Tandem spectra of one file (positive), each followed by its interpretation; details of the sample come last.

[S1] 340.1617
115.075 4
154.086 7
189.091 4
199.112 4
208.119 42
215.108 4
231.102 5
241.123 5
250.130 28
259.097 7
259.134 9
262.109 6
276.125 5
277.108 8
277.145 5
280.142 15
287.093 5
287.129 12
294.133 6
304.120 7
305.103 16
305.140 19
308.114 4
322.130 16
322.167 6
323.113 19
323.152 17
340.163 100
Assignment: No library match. No formula scored well. Neutral losses: C2H4O2 to 280.142, C5H8O4 to 208.119. Small ions: 154.086 C8H12NO2+, 115.075 C6H11O2+. tR 4.0 min.

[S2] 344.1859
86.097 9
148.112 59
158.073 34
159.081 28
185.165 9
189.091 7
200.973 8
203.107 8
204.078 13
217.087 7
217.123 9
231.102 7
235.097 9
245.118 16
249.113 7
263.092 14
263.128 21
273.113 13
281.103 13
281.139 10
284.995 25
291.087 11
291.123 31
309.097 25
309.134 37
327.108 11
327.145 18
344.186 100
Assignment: Best ion formula, uncertain: C20H26NO4+. A better scan would help confirm this. tR 4.0 min.
Assigned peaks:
- 86.097 C5H12N+
- 148.112 C10H14N+
- 158.073 C11H10O+•
- 159.081 C11H11O+
- 189.091 C12H13O2+
- 203.107 C13H15O2+
- 204.078 C12H12O3+•
- 217.087 C13H13O3+
- 217.123 C14H17O2+
- 231.102 C14H15O3+
- 235.097 C13H15O4+
- 245.118 C15H17O3+ (C5H9NO lost)
- 249.113 C14H17O4+ (C6H9N lost)
- 263.128 C15H19O4+ (C5H7N lost)
- 273.113 C16H17O4+ (C4H9N lost)
- 344.186 precursor

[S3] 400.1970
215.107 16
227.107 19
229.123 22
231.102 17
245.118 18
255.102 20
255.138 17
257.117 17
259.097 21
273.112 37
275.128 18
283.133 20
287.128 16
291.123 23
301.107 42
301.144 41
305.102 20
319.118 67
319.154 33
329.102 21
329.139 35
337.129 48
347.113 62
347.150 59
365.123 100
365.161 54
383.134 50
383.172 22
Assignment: Likely formula C19H26O8 ([M+NH4]+, ion C19H30NO8+). tR 4.1 min.
Assigned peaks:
- 215.107 C14H15O2+
- 255.102 C16H15O3+
- 255.138 C17H19O2+
- 257.117 C16H17O3+
- 273.112 C16H17O4+
- 275.128 C16H19O4+
- 283.133 C18H19O3+
- 287.128 C17H19O4+
- 291.123 C16H19O5+
- 301.107 C17H17O5+ (C2H13NO3 lost)
- 301.144 C18H21O4+ (CH9NO4 lost)
- 305.102 C16H17O6+ (C3H13NO2 lost)
- 319.118 C17H19O6+ (C2H11NO2 lost)
- 319.154 C18H23O5+ (CH7NO3 lost)
- 329.139 C19H21O5+ (H9NO3 lost)
- 337.129 C17H21O7+ (C2H9NO lost)
- 347.150 C19H23O6+ (2 H2O + NH3 lost)
- 365.161 C19H25O7+ (H2O + NH3 lost)

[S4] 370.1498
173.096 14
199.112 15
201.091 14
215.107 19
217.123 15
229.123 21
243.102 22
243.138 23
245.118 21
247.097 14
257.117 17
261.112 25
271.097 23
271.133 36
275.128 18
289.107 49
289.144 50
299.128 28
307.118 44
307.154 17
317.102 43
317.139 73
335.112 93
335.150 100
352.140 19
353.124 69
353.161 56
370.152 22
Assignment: Likely formula C17H20O8 ([M+NH4]+, ion C17H24NO8+). tR 4.1 min.
Assigned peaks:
- 173.096 C12H13O+
- 199.112 C14H15O+
- 201.091 C13H13O2+
- 215.107 C14H15O2+
- 217.123 C14H17O2+
- 229.123 C15H17O2+
- 243.102 C15H15O3+
- 243.138 C16H19O2+
- 245.118 C15H17O3+
- 247.097 C14H15O4+
- 257.117 C16H17O3+
- 261.112 C15H17O4+
- 271.097 C16H15O4+ (CH9NO4 lost)
- 275.128 C16H19O4+ (CH5NO4 lost)
- 289.107 C16H17O5+ (CH7NO3 lost)
- 307.118 C16H19O6+ (CH5NO2 lost)
- 317.102 C17H17O6+ (2 H2O + NH3 lost)
- 335.112 C17H19O7+ (H2O + NH3 lost)
- 352.140 C17H22NO7+ (H2O lost)
- 353.124 C17H21O8+ (NH3 lost)
- 370.152 precursor

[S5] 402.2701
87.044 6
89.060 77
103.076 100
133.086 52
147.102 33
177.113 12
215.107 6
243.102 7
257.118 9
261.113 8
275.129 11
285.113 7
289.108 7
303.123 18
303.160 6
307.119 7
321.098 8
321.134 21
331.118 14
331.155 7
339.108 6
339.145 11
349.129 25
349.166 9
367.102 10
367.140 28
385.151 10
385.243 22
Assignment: Tentatively COCCOCCOCCOCCOCCOCCOCCOCCO or a related isomer (C17H36O9, [M+NH4]+). tR 4.1 min.
Assigned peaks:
- 87.044 C4H7O2+
- 89.060 C4H9O2+
- 103.076 C5H11O2+
- 133.086 C6H13O3+
- 147.102 C7H15O3+
- 177.113 C8H17O4+
- 215.107 C14H15O2+
- 385.243 C17H37O9+ (NH3 lost)
Candidates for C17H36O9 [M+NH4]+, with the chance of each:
- COCCOCCOCCOCCOCCOCCOCCOCCO: 0.35
- other: 0.65

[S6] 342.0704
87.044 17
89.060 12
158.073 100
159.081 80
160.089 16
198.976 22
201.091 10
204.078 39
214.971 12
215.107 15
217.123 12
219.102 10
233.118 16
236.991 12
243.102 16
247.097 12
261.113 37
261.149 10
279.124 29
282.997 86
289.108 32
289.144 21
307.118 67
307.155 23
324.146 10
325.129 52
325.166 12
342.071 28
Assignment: Reads as calcium adduct ion (CaC9H20NO10+). tR 4.2 min.

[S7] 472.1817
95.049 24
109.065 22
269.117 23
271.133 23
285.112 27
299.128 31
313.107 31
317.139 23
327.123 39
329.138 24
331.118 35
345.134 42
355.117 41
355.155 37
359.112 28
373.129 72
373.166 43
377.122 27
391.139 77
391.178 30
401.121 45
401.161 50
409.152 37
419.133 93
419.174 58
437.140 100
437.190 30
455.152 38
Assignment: Likely formula C21H26O11 ([M+NH4]+, ion C21H30NO11+). tR 4.2 min.
Assigned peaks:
- 95.049 C6H7O+
- 109.065 C7H9O+
- 271.133 C17H19O3+
- 299.128 C18H19O4+
- 313.107 C18H17O5+
- 317.139 C18H21O5+
- 327.123 C19H19O5+
- 329.138 C19H21O5+
- 331.118 C18H19O6+
- 345.134 C19H21O6+
- 373.129 C20H21O7+ (CH9NO4 lost)
- 391.139 C20H23O8+ (CH7NO3 lost)

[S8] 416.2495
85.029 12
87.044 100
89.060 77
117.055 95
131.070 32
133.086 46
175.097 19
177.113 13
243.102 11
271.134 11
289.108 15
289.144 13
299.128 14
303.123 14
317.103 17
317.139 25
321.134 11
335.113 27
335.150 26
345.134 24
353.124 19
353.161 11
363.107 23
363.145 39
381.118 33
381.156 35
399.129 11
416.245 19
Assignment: Tentatively COC(=O)COCCOCCOCCOCCOCCOCCOCCO or a related isomer (C17H34O10, [M+NH4]+). tR 4.2 min.

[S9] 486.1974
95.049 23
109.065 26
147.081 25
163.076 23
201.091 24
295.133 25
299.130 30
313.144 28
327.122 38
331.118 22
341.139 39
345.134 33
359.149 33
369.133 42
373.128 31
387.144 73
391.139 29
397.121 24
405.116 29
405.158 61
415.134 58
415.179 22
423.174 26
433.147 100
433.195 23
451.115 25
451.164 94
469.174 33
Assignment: The ion is C22H32NO11+. tR 4.3 min.
Assigned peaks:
- 95.049 C6H7O+
- 109.065 C7H9O+
- 147.081 C10H11O+
- 163.076 C10H11O2+
- 201.091 C13H13O2+
- 295.133 C19H19O3+
- 313.144 C19H21O4+
- 327.122 C19H19O5+
- 341.139 C20H21O5+
- 345.134 C19H21O6+
- 359.149 C20H23O6+
- 369.133 C21H21O6+
- 373.128 C20H21O7+
- 387.144 C21H23O7+ (CH9NO4 lost)
- 391.139 C20H23O8+ (C2H9NO3 lost)
- 423.174 C17H29NO11+•
- 433.195 C19H31NO10+•

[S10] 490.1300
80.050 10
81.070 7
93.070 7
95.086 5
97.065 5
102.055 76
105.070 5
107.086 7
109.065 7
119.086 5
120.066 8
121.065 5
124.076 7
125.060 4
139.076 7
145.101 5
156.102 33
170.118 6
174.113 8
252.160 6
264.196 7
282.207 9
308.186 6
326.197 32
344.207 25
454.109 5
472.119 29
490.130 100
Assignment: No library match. Ranked ion formulas (unconfirmed): C22H29KNO7S+, score 0.48. Neutral losses: H2O to 472.119. Small ions: 174.113 C8H16NO3+, 170.118 C9H16NO2+, 156.102 C8H14NO2+, 145.101 C11H13+, 139.076 C8H11O2+, 125.060 C7H9O2+, 124.076 C7H10NO+, 121.065 C8H9O+, 120.066 C4H10NO3+, 119.086 C9H11+, 109.065 C7H9O+, 107.086 C8H11+, 105.070 C8H9+, 102.055 C4H8NO2+, 97.065 C6H9O+, 95.086 C7H11+, 93.070 C7H9+, 81.070 C6H9+, 80.050 C5H6N+. tR 4.3 min.

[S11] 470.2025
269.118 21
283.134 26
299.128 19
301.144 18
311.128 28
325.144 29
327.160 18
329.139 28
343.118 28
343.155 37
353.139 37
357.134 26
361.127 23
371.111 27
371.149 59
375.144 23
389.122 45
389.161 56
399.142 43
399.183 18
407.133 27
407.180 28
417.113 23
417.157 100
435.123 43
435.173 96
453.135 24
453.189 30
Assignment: The ion is C22H32NO10+. tR 4.4 min.
Assigned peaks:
- 301.144 C18H21O4+
- 311.128 C19H19O4+
- 325.144 C20H21O4+
- 327.160 C20H23O4+
- 329.139 C19H21O5+
- 343.118 C19H19O6+
- 343.155 C20H23O5+
- 353.139 C21H21O5+
- 357.134 C20H21O6+
- 371.149 C21H23O6+ (CH9NO4 lost)
- 375.144 C20H23O7+ (C2H9NO3 lost)
- 389.161 C21H25O7+ (CH7NO3 lost)
- 407.133 C20H23O9+ (C2H9NO lost)
- 407.180 C17H29NO10+•

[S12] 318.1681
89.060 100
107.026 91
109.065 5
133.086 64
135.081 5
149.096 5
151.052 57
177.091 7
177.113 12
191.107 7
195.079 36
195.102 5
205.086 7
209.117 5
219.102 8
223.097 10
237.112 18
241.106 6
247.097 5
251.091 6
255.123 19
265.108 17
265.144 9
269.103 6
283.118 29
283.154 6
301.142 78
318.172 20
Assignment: [M+NH4]+ of C12H25ClO6; best candidate, uncertain: OCCOCCOCCOCCOCCOCCCl. tR 4.4 min.
Assigned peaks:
- 89.060 C4H9O2+
- 107.026 C4H8ClO+
- 109.065 C7H9O+
- 133.086 C6H13O3+
- 135.081 C9H11O+
- 149.096 C10H13O+
- 151.052 C6H12ClO2+
- 301.142 C12H26ClO6+ (NH3 lost)
- 318.172 precursor
Candidates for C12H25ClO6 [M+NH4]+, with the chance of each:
- OCCOCCOCCOCCOCCOCCCl: 0.56
- other: 0.44

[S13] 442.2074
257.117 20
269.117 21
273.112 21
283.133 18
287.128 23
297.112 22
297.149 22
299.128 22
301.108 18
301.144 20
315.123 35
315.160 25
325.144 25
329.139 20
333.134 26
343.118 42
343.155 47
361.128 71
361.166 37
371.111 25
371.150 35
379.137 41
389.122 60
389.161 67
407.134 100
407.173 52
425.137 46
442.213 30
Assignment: Likely formula C21H28O9 ([M+NH4]+, ion C21H32NO9+). tR 4.4 min.
Assigned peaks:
- 283.133 C18H19O3+
- 297.112 C18H17O4+
- 297.149 C19H21O3+
- 299.128 C18H19O4+
- 301.144 C18H21O4+
- 315.123 C18H19O5+
- 315.160 C19H23O4+
- 325.144 C20H21O4+
- 329.139 C19H21O5+
- 333.134 C18H21O6+
- 343.118 C19H19O6+ (C2H13NO3 lost)
- 343.155 C20H23O5+ (CH9NO4 lost)
- 361.128 C19H21O7+ (C2H11NO2 lost)
- 361.166 C20H25O6+ (CH7NO3 lost)
- 371.150 C21H23O6+ (H9NO3 lost)
- 389.161 C21H25O7+ (2 H2O + NH3 lost)

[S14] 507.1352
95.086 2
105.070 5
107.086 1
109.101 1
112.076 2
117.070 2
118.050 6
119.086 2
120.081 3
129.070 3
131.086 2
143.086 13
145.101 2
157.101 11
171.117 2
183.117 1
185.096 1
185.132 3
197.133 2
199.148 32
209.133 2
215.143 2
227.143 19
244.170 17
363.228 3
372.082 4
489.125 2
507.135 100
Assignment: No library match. No formula scored well. Small ions: 157.101 C12H13+, 145.101 C11H13+, 143.086 C11H11+, 129.070 C10H9+, 120.081 C8H10N+, 119.086 C9H11+, 118.050 C4H8NO3+, 117.070 C9H9+, 112.076 C6H10NO+, 105.070 C8H9+, 95.086 C7H11+. tR 4.4 min.

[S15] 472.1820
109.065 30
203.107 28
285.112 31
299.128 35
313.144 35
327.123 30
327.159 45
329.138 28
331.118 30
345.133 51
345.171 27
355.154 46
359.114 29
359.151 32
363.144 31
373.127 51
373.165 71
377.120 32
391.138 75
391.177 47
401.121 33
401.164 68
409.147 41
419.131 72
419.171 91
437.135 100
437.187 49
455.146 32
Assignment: Likely formula C21H26O11 ([M+NH4]+, ion C21H30NO11+). tR 4.6 min.

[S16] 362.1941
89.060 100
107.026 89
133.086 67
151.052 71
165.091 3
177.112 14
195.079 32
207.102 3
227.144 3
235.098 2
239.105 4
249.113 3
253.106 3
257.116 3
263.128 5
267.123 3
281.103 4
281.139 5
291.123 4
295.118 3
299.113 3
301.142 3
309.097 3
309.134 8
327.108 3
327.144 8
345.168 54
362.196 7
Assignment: [M+NH4]+ of C14H29ClO7; best candidate, uncertain: OCCOCCOCCOCCOCCOCCOCCCl. Class: Organooxygen compounds. tR 4.7 min.
Assigned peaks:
- 89.060 C4H9O2+
- 107.026 C4H8ClO+
- 133.086 C6H13O3+
- 151.052 C6H12ClO2+
- 177.112 C8H17O4+
- 195.079 C8H16ClO3+
- 345.168 C14H30ClO7+ (NH3 lost)
- 362.196 precursor
Candidates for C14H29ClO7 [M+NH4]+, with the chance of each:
- OCCOCCOCCOCCOCCOCCOCCCl: 0.62
- other: 0.38

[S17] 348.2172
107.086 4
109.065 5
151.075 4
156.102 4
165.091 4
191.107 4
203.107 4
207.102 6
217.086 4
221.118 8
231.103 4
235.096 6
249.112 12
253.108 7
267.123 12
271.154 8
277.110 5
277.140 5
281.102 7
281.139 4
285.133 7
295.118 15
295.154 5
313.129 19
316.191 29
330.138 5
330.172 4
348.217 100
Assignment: Likely formula C20H29NO4 ([M+H]+, ion C20H30NO4+). tR 4.7 min.
Assigned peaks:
- 107.086 C8H11+
- 109.065 C7H9O+
- 151.075 C9H11O2+
- 156.102 C8H14NO2+
- 165.091 C10H13O2+
- 191.107 C12H15O2+
- 203.107 C13H15O2+
- 207.102 C12H15O3+
- 217.086 C13H13O3+
- 221.118 C13H17O3+
- 231.103 C14H15O3+
- 235.096 C13H15O4+
- 249.112 C14H17O4+ (C6H13N lost)
- 316.191 C19H26NO3+ (CH4O lost)
- 348.217 precursor

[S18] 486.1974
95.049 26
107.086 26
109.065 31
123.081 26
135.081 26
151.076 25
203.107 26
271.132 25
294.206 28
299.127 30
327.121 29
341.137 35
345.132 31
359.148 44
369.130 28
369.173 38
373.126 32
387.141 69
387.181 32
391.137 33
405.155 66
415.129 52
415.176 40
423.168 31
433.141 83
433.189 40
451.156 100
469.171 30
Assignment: The ion is C22H32NO11+. A better scan would help confirm this. tR 4.7 min.

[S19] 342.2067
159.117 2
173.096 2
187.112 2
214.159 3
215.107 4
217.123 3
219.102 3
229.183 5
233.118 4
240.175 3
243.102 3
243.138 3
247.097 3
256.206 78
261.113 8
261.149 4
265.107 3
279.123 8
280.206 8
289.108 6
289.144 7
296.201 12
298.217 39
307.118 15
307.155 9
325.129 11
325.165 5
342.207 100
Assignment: Best ion formula, uncertain: C21H28NO3+. tR 4.7 min.
Assigned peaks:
- 214.159 C15H20N+
- 215.107 C14H15O2+
- 233.118 C14H17O3+
- 243.102 C15H15O3+ (C6H13N lost)
- 243.138 C16H19O2+ (C5H9NO lost)
- 256.206 C18H26N+ (C3H2O3 lost)
- 261.149 C16H21O3+ (C5H7N lost)
- 280.206 C20H26N+ (CH2O3 lost)
- 296.201 C20H26NO+ (CH2O2 lost)
- 298.217 C20H28NO+ (CO2 lost)
- 342.207 precursor

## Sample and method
Source given for the study: Ocean Environmental Samples
Acquired on: Q Exactive
Method: Q Exactive LC-MS
Title: 220420 PlumesBlooms EnvMetabOrbi
MassIVE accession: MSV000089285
